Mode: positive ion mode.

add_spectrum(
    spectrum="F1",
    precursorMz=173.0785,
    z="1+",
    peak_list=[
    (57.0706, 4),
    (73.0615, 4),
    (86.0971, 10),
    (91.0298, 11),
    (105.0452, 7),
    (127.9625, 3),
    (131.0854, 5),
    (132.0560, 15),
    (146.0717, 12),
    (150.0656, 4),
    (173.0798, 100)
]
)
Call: Low-mass fragments fit 105.0452 C6H5N2+, 57.0706 C4H9+. RT 294 s.

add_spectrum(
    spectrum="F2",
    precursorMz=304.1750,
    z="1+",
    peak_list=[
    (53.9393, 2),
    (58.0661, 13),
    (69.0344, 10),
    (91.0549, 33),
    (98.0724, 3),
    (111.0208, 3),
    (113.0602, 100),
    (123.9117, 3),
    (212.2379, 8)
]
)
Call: Likely C=C(C)C(=O)OCCOCCOCCOC(=O)C(=C)C (C14H22O6, [M+NH4]+). Likely class: Carboxylic acids and derivatives. Estimated probability 0.75. RT 294 s.
Candidates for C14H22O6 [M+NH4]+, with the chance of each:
- C=C(C)C(=O)OCCOCCOCCOC(=O)C(=C)C: 75%
- not listed: 25%
Peak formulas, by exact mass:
- m/z 69.0344 C4H5O+ (*C(=O)C(=C)C)
- m/z 91.0549 C7H7+
- m/z 113.0602 C6H9O2+ (*CCOC(=O)C(=C)C)

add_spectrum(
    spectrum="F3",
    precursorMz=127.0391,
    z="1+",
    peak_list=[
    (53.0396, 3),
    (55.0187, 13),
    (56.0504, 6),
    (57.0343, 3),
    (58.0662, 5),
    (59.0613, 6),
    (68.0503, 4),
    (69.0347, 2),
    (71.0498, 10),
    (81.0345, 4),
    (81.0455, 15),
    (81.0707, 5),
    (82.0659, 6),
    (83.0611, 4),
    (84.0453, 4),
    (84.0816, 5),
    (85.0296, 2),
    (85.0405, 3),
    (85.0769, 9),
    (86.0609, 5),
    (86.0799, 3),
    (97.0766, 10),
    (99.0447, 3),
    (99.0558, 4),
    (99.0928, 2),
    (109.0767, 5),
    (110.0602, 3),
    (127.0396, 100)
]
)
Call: Neutral losses: CO to 99.0447, C2H2O to 85.0296, CH2O2 to 81.0345, C2H2O3 to 53.0396. Low-mass fragments fit 99.0447 C5H7O2+, 85.0405 C3H5N2O+, 85.0296 C4H5O2+, 81.0455 C4H5N2+, 81.0345 C5H5O+, 71.0498 C4H7O+, 69.0347 C4H5O+, 57.0343 C3H5O+, 55.0187 C3H3O+, 53.0396 C4H5+. RT 295 s.

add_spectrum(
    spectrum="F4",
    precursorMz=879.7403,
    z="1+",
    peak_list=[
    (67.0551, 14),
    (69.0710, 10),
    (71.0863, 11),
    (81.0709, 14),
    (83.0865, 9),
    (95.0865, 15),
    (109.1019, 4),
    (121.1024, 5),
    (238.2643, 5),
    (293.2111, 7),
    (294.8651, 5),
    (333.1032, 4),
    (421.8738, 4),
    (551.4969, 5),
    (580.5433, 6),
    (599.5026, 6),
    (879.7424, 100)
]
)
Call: Likely formula C55H100O6 ([M+Na]+, ion C55H100NaO6+). Likely class: Glycerolipids. This scan alone may not settle the call. Estimated probability 0.86. RT 296 s.
Peak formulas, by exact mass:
- m/z 67.0551 C5H7+
- m/z 69.0710 C5H9+
- m/z 71.0863 C5H11+
- m/z 81.0709 C6H9+
- m/z 83.0865 C6H11+
- m/z 95.0865 C7H11+
- m/z 109.1019 C8H13+
- m/z 121.1024 C9H13+
- m/z 293.2111 C16H30NaO3+
- m/z 599.5026 C37H68NaO4+
- m/z 879.7424 C55H100NaO6+ (precursor)

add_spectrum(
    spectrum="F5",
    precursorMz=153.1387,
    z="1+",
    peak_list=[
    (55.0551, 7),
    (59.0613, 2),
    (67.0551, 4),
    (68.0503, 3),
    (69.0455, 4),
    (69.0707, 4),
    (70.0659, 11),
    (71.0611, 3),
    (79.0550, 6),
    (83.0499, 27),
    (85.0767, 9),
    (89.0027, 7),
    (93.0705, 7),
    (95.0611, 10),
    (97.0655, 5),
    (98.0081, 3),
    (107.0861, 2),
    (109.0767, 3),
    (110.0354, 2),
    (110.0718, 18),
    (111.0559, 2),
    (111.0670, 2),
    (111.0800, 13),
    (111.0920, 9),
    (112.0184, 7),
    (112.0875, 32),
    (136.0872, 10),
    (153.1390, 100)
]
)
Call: Tentative composition C9H17N2+. This scan alone may not settle the call. RT 297 s.

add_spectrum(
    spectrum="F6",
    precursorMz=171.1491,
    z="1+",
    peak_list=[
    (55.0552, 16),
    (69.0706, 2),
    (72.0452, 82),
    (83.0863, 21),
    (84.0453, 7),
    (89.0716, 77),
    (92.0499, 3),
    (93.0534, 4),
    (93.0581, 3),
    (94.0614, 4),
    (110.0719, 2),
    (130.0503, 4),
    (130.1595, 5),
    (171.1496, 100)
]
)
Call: Tentatively 3-Cyclohexyl-1,1-dimethylurea, CN(C)C(=O)NC1CCCCC1 (C9H18N2O, [M+H]+). Estimated probability 0.54. RT 298 s.
Candidates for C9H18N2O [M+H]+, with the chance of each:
- 3-Cyclohexyl-1,1-dimethylurea, CN(C)C(=O)NC1CCCCC1: 54%
- not listed: 46%
Peak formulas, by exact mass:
- m/z 55.0552 C4H7+
- m/z 72.0452 C3H6NO+ loss of C6H13N
- m/z 83.0863 C6H11+ loss of C3H8N2O
- m/z 84.0453 C4H6NO+ loss of C5H13N
- m/z 89.0716 C3H9N2O+ loss of C6H10
- m/z 171.1496 C9H19N2O+ (precursor)

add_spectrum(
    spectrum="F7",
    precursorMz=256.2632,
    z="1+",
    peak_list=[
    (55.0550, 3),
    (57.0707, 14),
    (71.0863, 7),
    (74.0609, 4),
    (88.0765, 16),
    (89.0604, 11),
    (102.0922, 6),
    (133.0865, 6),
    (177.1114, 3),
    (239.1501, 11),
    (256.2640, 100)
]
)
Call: Likely Palmitamide, CCCCCCCCCCCCCCCC(N)=O or a close isomer (C16H33NO, [M+H]+). Likely class: Fatty Acyls. Estimated probability 0.86. RT 299 s.
Candidates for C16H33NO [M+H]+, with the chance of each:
- Palmitamide, CCCCCCCCCCCCCCCC(N)=O: 86%
- not listed: 14%
Peak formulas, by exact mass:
- m/z 55.0550 C4H7+
- m/z 57.0707 C4H9+
- m/z 71.0863 C5H11+
- m/z 74.0609 C3H8NO+
- m/z 88.0765 C4H10NO+
- m/z 102.0922 C5H12NO+
- m/z 256.2640 C16H34NO+ (precursor)

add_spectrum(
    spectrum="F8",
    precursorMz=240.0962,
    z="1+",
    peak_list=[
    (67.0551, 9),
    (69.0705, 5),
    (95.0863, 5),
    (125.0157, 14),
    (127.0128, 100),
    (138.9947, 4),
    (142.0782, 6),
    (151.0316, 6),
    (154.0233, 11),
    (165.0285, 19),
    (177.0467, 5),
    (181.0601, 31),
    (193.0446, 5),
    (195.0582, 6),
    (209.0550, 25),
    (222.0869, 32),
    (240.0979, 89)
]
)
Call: Tentative composition C13H17ClNO+. What was isolated is the M+2 isotope of that ion. RT 301 s.

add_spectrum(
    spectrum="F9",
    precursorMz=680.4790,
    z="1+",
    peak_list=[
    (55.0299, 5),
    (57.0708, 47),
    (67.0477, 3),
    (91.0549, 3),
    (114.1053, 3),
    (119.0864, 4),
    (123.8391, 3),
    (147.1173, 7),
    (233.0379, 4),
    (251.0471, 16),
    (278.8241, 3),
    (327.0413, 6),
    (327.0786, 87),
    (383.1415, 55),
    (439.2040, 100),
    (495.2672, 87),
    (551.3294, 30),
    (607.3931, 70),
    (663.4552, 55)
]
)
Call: Likely Tris(2,4-di-tert-butylphenyl)phosphate, CC(C)(C)c1ccc(OP(=O)(Oc2ccc(C(C)(C)C)cc2C(C)(C)C)Oc2ccc(C(C)(C)C)cc2C(C)(C)C)c(C(C)(C)C)c1 (C42H63O4P, [M+NH4]+). Likely class: Organic phosphoric acids and derivatives. Estimated probability 0.71. RT 302 s.
Candidates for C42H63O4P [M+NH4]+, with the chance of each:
- Tris(2,4-di-tert-butylphenyl)phosphate, CC(C)(C)c1ccc(OP(=O)(Oc2ccc(C(C)(C)C)cc2C(C)(C)C)Oc2ccc(C(C)(C)C)cc2C(C)(C)C)c(C(C)(C)C)c1: 71%
- not listed: 29%
Peak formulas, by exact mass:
- m/z 57.0708 C4H9+ (*C(C)(C)C)
- m/z 147.1173 C11H15+
- m/z 233.0379 C12H10O3P+
- m/z 251.0471 C12H12O4P+
- m/z 327.0786 C18H16O4P+
- m/z 383.1415 C22H24O4P+
- m/z 439.2040 C26H32O4P+
- m/z 495.2672 C30H40O4P+
- m/z 551.3294 C34H48O4P+
- m/z 607.3931 C38H56O4P+ loss of C4H11N
- m/z 663.4552 C42H64O4P+ loss of NH3

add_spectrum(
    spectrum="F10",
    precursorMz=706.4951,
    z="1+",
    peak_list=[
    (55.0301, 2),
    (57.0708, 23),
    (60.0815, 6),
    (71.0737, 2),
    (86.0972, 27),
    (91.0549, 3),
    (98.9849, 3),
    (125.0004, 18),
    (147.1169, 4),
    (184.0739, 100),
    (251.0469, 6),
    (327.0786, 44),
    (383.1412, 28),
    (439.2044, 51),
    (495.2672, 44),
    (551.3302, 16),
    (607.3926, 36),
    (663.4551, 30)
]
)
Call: Low-mass fragments fit 86.0972 C5H12N+, 60.0815 C3H10N+, 57.0708 C4H9+. RT 302 s.

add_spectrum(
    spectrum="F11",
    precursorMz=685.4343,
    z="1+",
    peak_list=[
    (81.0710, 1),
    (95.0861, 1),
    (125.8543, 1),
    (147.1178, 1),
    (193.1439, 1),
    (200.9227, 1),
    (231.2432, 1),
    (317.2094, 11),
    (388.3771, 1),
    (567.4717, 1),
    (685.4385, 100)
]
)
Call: Composition C42H63NaO4P+; not identified further. Another ion of the same compound would help confirm this. RT 303 s.

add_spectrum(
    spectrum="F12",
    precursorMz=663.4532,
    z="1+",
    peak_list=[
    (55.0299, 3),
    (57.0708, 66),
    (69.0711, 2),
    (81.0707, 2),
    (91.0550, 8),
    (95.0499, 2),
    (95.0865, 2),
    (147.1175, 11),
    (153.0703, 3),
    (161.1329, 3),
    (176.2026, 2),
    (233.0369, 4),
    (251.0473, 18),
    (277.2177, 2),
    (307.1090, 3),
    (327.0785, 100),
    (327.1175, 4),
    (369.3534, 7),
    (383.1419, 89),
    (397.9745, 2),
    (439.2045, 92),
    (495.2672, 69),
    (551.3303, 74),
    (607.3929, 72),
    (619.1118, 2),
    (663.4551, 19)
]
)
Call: Neutral losses: C4H8 to 607.3929. Low-mass fragments fit 147.1175 C11H15+, 91.0550 C7H7+, 57.0708 C4H9+. RT 312 s.

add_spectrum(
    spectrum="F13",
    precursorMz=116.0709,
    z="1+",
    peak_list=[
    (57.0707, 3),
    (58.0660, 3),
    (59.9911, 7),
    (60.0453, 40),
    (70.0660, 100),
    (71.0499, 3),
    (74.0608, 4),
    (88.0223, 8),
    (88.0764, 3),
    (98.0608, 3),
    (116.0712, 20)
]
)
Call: Likely Proline, O=C(O)C1CCCN1 (C5H9NO2, [M+H]+). Likely class: Carboxylic acids and derivatives. Estimated probability 0.85. RT 313 s.
Candidates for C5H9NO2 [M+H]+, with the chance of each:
- Proline, O=C(O)C1CCCN1: 85%
- not listed: 15%
Peak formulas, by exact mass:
- m/z 60.0453 C2H6NO+ loss of C3H4O
- m/z 70.0660 C4H8N+ pyrrolinium (proline/pyrrolidine immonium)
- m/z 74.0608 C3H8NO+ loss of C2H2O
- m/z 116.0712 C5H10NO2+ (precursor)

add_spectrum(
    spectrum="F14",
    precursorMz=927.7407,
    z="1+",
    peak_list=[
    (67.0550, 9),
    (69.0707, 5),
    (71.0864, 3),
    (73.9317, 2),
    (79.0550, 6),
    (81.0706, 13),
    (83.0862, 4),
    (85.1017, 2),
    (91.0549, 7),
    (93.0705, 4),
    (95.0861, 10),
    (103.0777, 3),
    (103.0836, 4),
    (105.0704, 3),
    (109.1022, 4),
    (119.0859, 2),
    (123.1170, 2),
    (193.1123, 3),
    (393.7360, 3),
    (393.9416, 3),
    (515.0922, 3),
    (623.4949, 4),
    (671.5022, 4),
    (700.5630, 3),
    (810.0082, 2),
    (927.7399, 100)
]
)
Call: Low-mass fragments fit 123.1170 C9H15+, 119.0859 C9H11+, 109.1022 C8H13+, 105.0704 C8H9+, 95.0861 C7H11+, 93.0705 C7H9+, 91.0549 C7H7+, 85.1017 C6H13+, 83.0862 C6H11+, 81.0706 C6H9+, 79.0550 C6H7+, 71.0864 C5H11+, 69.0707 C5H9+, 67.0550 C5H7+. Often a marker: 91.0549 (benzyl or tropylium); isomers are possible. RT 315 s.

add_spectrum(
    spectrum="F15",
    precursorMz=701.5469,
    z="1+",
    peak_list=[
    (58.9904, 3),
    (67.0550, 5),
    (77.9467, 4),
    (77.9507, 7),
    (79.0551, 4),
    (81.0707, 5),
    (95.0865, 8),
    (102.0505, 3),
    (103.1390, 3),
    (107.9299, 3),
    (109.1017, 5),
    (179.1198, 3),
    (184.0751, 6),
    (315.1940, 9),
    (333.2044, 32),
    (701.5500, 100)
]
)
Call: Tentative composition C45H74NaO4+. Estimated probability 0.58. RT 316 s.
Peak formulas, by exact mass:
- m/z 67.0550 C5H7+
- m/z 79.0551 C6H7+
- m/z 81.0707 C6H9+
- m/z 95.0865 C7H11+
- m/z 109.1017 C8H13+
- m/z 184.0751 C9H12O4+•
- m/z 315.1940 C18H28NaO3+
- m/z 333.2044 C18H30NaO4+
- m/z 701.5500 C45H74NaO4+ (precursor)

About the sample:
Sample origin: Mus musculus
Mass spectrometer: Q Exactive Plus
Preparation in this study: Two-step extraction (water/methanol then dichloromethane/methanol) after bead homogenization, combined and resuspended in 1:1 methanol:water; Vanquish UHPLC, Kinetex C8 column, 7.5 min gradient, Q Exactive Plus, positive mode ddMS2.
Health: healthy
Extract: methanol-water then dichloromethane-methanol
Treatment: uninfected control
Latitude and longitude as deposited: 35.19 N, 97.44 W
Material: lung tissue
Method: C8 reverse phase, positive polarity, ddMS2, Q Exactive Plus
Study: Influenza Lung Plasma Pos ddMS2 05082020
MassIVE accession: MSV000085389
